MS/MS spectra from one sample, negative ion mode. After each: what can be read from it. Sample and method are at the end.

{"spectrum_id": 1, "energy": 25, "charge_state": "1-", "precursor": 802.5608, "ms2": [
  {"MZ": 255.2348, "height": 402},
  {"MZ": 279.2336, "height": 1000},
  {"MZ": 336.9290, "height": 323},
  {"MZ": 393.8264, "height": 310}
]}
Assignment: Lipid PC 34:2 (C42H80NO8P, [M+HCOO]-); chains and positions are not fixed. Observed at 14 s.

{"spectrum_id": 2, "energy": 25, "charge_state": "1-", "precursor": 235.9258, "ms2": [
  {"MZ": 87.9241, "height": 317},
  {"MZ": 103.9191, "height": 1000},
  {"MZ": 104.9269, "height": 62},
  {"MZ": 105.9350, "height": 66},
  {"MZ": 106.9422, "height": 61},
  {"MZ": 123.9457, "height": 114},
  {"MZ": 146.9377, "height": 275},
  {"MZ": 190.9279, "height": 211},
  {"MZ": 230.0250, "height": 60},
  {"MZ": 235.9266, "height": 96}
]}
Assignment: Reads as inorganic or metal-containing ion. Observed at 11 s.

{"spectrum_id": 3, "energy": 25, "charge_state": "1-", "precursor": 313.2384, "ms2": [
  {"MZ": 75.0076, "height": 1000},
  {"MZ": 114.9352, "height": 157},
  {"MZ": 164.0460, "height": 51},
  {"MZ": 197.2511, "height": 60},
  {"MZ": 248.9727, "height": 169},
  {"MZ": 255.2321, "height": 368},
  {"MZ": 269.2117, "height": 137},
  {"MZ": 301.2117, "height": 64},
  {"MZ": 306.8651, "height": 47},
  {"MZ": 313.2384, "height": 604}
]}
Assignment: Ion C18H33O4-, likely [M-H]- of C18H34O4; structure open. Observed at 4 s.

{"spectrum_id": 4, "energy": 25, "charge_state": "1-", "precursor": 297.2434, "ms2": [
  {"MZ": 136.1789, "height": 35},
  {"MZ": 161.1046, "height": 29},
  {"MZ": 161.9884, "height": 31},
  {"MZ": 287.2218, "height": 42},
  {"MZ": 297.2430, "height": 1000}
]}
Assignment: Tentative composition C18H33O3-. Observed at 15 s.

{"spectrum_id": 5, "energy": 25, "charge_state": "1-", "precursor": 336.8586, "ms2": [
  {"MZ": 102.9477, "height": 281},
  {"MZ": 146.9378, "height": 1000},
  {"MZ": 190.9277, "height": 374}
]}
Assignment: Reads as inorganic or metal-containing ion. Observed at 10 s.

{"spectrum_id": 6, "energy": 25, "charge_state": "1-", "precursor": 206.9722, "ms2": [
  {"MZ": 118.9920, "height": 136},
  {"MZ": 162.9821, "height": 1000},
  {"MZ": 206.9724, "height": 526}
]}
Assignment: Neutral losses: CO2 to 162.9821. Tentative composition C4F5O4-. Observed at 11 s.
Possible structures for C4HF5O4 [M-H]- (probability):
- 2,2,3,3-tetrafluoro-4-fluorooxy-4-oxobutanoic acid, O=C(O)C(F)(F)C(F)(F)C(=O)OF: 0.06
- O=C(O)OC(=O)C(F)(F)C(F)(F)F (in silico): 0.05
- none of these: 0.89

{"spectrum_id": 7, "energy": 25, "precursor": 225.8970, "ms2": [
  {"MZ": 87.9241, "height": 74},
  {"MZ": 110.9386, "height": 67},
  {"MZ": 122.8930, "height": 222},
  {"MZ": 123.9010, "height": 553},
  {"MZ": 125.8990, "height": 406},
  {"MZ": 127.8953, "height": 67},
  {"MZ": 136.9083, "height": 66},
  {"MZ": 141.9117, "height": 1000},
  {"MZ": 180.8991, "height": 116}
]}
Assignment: Reads as inorganic or metal-containing ion. Observed at 13 s.

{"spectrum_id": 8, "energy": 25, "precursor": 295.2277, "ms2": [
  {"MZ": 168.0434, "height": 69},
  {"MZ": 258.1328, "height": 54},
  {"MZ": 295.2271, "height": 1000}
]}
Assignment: Tentative composition C18H31O3-. A better scan would help confirm this. Observed at 9 s.

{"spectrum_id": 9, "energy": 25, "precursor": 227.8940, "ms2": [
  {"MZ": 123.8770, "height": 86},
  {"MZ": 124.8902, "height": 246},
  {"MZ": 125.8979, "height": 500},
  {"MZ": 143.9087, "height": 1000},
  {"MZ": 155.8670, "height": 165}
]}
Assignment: Reads as inorganic or metal-containing ion. Observed at 18 s.

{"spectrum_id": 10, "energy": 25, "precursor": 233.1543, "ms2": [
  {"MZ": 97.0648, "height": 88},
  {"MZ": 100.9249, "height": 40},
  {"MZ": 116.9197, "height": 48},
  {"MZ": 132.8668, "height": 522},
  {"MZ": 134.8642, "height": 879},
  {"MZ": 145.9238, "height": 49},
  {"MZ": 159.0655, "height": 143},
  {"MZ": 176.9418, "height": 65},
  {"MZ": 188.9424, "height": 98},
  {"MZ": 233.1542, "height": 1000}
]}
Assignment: Reads as inorganic or metal-containing ion. The spectrum may be mixed. Observed at 17 s.

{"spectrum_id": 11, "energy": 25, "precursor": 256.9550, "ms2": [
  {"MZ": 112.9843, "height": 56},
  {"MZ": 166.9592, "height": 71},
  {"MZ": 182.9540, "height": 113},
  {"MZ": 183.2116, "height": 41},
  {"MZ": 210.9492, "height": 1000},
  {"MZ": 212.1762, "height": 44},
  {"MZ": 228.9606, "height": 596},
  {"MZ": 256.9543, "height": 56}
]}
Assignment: Reads as inorganic or metal-containing ion. Observed at 17 s.

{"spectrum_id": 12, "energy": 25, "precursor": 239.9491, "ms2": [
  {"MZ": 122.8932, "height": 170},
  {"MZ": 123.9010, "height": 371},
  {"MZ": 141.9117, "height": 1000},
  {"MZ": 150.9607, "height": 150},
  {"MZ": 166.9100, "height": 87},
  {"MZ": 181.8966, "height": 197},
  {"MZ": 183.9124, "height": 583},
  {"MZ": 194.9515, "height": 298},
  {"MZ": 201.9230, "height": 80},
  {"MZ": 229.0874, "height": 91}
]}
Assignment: Reads as inorganic or metal-containing ion. Observed at 15 s.

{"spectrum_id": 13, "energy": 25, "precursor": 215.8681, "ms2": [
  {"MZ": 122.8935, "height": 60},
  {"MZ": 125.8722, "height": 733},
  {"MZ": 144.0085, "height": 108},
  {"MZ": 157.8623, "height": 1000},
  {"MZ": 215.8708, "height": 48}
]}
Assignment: Reads as inorganic or metal-containing ion. A better scan would help confirm this. The spectrum may be mixed. Observed at 16 s.

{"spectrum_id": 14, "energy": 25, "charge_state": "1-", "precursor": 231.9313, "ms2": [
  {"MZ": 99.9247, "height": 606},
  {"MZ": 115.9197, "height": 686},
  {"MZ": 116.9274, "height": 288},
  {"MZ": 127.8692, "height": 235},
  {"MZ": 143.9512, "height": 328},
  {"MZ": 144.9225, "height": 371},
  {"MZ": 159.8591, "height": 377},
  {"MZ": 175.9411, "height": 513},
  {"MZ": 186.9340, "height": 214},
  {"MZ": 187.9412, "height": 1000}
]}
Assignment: Reads as inorganic or metal-containing ion. Observed at 10 s.

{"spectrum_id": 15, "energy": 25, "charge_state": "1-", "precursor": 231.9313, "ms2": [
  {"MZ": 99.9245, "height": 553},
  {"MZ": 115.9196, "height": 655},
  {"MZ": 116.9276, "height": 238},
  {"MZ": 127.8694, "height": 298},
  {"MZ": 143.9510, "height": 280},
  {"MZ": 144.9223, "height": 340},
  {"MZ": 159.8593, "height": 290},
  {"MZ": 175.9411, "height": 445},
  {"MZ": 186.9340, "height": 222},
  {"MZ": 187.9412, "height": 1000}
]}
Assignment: Reads as inorganic or metal-containing ion. Observed at 17 s.

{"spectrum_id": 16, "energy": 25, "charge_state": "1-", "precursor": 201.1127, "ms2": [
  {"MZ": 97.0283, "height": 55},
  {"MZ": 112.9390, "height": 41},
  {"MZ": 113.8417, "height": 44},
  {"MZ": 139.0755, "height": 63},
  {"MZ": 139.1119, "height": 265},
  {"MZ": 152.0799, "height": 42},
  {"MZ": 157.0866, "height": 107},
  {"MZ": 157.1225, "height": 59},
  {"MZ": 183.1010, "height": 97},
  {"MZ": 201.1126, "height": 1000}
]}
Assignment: Neutral losses: H2O to 183.1010, CO2 to 157.1225. Tentatively Sebacic acid, O=C(O)CCCCCCCCC(=O)O or a related isomer (C10H18O4, [M-H]-). A better scan would help confirm this. Observed at 15 s.
Possible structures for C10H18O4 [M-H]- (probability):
- Sebacic acid, O=C(O)CCCCCCCCC(=O)O: 0.41
- none of these: 0.59

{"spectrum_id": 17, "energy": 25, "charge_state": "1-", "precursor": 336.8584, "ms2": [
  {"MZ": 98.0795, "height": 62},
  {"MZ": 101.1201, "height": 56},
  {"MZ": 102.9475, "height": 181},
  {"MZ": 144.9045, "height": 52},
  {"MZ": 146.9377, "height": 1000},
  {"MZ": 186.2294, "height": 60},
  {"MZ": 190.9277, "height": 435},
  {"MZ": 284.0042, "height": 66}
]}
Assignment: Reads as inorganic or metal-containing ion. Observed at 17 s.

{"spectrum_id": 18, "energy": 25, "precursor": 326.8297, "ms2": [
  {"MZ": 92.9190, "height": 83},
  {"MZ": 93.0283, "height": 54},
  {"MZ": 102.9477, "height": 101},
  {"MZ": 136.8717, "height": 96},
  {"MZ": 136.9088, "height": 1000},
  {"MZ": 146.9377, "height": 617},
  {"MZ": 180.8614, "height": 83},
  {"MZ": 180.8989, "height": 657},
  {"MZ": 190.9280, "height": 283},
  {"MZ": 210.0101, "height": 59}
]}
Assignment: Reads as inorganic or metal-containing ion. The spectrum may be mixed. Observed at 13 s.

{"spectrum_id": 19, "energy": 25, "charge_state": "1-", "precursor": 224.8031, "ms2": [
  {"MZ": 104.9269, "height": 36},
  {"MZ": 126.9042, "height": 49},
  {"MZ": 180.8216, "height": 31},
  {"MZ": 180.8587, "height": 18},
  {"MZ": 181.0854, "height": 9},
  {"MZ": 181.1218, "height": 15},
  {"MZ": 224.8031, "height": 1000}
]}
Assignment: Reads as inorganic or metal-containing ion. Observed at 13 s.

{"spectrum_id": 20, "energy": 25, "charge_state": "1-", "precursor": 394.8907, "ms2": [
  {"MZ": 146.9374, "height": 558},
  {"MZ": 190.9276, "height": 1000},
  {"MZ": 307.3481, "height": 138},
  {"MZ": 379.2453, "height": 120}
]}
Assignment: Reads as inorganic or metal-containing ion. Observed at 9 s.

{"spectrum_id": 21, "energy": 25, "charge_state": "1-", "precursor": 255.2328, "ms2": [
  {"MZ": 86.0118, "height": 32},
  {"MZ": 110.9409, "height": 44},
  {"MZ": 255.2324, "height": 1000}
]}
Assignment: Tentative composition C16H31O2-. A better scan would help confirm this. Observed at 7 s.

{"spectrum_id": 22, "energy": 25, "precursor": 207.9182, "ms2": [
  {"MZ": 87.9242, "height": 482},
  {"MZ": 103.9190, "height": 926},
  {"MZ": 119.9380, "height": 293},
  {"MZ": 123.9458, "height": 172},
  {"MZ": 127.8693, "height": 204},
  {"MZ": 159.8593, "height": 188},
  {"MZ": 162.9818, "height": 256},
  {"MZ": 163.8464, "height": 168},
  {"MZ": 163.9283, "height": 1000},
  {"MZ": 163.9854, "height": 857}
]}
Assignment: Reads as inorganic or metal-containing ion. The spectrum may be mixed. Observed at 13 s.

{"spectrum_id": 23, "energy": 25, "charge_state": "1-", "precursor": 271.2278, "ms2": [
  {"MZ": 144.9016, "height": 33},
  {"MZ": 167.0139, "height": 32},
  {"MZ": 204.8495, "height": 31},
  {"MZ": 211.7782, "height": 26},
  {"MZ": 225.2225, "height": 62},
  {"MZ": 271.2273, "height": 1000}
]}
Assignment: Neutral losses: CH2O2 to 225.2225. Tentative composition C16H31O3-. Observed at 11 s.

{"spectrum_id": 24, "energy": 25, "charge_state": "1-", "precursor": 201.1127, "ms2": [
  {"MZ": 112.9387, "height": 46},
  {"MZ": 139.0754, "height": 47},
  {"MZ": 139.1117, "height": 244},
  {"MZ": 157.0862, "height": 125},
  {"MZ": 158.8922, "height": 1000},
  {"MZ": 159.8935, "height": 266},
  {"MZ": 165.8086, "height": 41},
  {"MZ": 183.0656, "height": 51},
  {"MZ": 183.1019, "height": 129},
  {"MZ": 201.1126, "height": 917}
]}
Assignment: Neutral losses: H2O to 183.1019. Peaks explained: 183.1019 C10H15O3-, 157.0862 C8H13O3-, 139.1117 C9H15O-, 139.0754 C8H11O2-. Ion C10H17O4-, likely [M-H]- of C10H18O4; structure open. Observed at 8 s.

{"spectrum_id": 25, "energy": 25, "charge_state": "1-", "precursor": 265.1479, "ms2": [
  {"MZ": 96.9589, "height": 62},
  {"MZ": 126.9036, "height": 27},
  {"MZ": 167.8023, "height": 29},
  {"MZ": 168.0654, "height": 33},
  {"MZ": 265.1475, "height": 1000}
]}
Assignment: Reads as inorganic or metal-containing ion. A better scan would help confirm this. Observed at 14 s.

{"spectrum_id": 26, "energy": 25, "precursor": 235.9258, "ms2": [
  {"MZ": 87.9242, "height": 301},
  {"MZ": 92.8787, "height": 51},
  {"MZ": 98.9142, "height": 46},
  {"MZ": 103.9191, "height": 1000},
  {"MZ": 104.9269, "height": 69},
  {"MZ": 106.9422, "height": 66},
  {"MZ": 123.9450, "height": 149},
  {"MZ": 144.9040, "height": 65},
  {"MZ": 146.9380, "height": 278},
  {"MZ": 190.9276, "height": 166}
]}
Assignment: Reads as inorganic or metal-containing ion. Observed at 18 s.

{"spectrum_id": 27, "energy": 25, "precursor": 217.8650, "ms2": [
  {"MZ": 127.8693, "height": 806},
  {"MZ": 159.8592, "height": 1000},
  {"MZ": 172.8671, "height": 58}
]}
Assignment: Reads as inorganic or metal-containing ion. Observed at 17 s.

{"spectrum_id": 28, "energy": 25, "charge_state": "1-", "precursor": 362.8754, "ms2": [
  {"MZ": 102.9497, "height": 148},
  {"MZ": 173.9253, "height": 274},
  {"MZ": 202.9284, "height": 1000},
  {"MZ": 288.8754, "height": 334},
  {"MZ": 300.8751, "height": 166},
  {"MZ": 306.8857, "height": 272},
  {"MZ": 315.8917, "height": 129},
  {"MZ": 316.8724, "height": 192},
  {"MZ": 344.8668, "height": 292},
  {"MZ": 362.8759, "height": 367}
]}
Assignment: Reads as inorganic or metal-containing ion. Observed at 11 s.

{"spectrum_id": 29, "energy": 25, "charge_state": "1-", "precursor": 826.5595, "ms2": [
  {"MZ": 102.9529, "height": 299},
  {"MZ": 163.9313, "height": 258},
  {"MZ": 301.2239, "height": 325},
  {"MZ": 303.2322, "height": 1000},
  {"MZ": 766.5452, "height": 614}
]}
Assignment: Tentative composition C45H81NO10P-. Observed at 8 s.

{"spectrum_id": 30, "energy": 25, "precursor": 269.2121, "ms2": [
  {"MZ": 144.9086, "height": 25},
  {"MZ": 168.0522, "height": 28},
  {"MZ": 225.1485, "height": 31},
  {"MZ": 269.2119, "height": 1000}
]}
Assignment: Tentative composition C16H29O3-. Observed at 6 s.

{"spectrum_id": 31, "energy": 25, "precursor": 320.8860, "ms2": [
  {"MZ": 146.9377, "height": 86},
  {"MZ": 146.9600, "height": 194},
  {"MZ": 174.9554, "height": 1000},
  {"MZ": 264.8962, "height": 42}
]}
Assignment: Reads as inorganic or metal-containing ion. Observed at 15 s.

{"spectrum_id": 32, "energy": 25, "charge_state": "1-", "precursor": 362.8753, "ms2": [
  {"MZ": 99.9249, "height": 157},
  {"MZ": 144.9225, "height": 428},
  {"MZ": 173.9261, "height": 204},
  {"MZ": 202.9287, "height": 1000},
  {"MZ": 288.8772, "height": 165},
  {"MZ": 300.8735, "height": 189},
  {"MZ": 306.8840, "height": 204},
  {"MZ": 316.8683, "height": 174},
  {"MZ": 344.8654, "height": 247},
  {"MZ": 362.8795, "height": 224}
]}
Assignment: Reads as inorganic or metal-containing ion. Observed at 18 s.

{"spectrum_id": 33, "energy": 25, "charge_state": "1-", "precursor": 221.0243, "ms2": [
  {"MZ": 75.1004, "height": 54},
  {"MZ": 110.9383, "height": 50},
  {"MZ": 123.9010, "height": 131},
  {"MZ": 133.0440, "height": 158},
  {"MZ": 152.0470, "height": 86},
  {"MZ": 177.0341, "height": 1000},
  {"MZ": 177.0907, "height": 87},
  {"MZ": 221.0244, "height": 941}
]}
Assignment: Neutral losses: CO2 to 177.0341. Ranked ion formulas (unconfirmed): C6H9N2O5S- (score 0.17, explains 50%). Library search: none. Observed at 12 s.

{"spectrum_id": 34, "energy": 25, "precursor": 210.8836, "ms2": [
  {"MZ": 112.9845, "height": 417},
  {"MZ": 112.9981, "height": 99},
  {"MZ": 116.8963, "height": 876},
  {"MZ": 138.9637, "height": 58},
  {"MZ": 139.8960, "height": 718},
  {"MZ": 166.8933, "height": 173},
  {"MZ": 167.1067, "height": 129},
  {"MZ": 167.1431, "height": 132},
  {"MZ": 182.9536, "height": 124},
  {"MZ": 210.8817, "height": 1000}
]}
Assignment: Reads as inorganic or metal-containing ion. The spectrum may be mixed. Observed at 9 s.

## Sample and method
Source: Mus musculus
Mass spectrometer: Thermo Q Exactive Plus Orbitrap
This injection: material: liver; method: negative mode, reversed phase C18; treatment: 24 h fasting then N-acetylcysteine; time: 3 h NAC; genotype: wild type; chromatography: Reversed phase; ACQUITY UPLC CSH C18 (100 x 2.1mm,1.7um)
Study: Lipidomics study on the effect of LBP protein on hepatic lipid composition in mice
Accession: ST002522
